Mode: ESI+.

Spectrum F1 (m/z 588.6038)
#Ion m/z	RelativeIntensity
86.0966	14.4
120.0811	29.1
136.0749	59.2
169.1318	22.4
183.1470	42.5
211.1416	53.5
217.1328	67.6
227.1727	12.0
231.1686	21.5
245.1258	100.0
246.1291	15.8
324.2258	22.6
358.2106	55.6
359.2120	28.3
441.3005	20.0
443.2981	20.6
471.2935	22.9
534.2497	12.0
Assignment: By mass alone: 86.0966 C5H12N+. Retention time: 243 s.

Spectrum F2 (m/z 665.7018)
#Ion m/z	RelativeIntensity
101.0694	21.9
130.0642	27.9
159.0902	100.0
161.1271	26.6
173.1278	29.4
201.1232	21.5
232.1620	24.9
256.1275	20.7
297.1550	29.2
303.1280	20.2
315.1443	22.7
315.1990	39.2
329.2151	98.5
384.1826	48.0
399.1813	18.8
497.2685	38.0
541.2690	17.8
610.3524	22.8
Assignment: By mass alone: 101.0694 C4H9N2O+. Retention time: 244 s.

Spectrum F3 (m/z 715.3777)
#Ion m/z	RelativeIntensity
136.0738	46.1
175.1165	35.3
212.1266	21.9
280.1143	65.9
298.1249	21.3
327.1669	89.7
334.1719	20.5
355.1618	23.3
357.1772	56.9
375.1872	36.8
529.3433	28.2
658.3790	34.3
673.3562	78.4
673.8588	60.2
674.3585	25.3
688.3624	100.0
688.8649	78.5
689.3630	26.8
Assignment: Losses from the precursor: HCN to 688.3624. Retention time: 249 s.

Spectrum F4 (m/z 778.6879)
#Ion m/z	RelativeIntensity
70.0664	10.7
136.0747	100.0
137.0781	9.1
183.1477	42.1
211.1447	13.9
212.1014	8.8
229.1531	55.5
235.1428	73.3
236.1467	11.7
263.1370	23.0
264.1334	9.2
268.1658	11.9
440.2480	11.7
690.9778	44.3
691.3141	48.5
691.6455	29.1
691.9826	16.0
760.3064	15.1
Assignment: By mass alone: 70.0664 C4H8N+. Retention time: 249 s.

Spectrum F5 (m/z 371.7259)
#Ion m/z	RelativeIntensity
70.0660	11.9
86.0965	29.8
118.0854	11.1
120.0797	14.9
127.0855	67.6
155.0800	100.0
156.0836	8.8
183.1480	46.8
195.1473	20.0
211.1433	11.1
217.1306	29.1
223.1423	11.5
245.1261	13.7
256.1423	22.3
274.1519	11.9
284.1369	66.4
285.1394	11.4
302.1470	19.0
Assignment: By mass alone: 118.0854 C5H12NO2+, 86.0965 C5H12N+, 70.0660 C4H8N+. Retention time: 254 s.

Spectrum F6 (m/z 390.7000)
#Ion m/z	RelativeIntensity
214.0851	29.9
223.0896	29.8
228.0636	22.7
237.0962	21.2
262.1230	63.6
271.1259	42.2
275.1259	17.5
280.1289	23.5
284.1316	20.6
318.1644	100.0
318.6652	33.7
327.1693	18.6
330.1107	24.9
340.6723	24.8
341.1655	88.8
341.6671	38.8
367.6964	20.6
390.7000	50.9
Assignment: Unknown. Retention time: 254 s.

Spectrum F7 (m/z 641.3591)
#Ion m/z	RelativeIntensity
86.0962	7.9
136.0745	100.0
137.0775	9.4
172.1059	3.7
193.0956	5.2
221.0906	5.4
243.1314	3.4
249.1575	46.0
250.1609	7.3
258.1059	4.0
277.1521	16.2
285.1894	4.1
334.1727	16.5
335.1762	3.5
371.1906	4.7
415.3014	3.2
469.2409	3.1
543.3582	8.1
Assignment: Best ion formula, uncertain: C33H49N6O7+. Retention time: 261 s.
Peaks:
  86.0962: C5H12N+
  136.0745: C8H10NO+
  193.0956: C10H13N2O2+
  221.0906: C11H13N2O3+
  371.1906: C16H27N4O6+

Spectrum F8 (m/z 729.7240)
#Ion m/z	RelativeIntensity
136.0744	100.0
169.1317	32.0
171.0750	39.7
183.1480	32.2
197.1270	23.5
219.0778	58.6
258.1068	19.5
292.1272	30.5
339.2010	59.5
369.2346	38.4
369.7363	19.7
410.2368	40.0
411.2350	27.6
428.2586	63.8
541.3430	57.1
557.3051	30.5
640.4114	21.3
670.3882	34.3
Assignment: No confident match or formula. Retention time: 270 s.

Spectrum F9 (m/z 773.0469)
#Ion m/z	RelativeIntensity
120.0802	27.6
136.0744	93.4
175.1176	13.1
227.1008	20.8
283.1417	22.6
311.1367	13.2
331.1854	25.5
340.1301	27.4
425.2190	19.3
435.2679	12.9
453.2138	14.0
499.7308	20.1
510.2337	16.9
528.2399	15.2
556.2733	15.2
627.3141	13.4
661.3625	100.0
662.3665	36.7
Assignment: Unassigned. Retention time: 270 s.

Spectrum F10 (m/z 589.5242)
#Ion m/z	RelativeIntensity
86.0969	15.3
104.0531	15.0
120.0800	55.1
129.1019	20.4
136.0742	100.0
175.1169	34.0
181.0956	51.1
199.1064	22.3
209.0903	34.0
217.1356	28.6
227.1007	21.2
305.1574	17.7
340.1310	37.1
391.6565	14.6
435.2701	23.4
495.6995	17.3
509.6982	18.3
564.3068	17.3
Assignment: By mass alone: 86.0969 C5H12N+. Retention time: 270 s.

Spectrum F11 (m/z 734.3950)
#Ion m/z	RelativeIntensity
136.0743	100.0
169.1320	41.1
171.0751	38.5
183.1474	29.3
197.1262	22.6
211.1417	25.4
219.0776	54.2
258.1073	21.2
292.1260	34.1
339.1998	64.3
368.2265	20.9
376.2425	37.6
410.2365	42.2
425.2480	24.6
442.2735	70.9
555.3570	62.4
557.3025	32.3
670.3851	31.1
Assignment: Losses from the precursor: CH2O2 + H2O to 670.3851. Retention time: 277 s.

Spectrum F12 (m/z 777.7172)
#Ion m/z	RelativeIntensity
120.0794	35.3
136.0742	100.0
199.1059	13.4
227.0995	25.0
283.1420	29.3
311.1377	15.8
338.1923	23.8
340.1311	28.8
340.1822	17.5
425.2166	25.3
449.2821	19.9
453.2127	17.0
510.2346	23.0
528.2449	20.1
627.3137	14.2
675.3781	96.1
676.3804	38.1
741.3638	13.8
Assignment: No confident match or formula. Retention time: 278 s.

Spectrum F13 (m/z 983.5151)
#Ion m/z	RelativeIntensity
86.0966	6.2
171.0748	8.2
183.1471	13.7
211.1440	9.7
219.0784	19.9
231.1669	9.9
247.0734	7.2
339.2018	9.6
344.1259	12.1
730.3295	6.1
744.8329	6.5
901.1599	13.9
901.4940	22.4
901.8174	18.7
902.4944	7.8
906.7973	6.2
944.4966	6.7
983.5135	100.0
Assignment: By mass alone: 86.0966 C5H12N+. Retention time: 307 s.

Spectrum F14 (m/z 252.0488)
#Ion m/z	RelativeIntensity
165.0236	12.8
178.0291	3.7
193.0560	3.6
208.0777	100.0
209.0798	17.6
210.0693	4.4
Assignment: Tentative formulas, best first: C12H14NOS2+ (score 0.16, explains 65%). Retention time: 395 s.

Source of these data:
Source: Mus musculus
Acquired on: impact
Method: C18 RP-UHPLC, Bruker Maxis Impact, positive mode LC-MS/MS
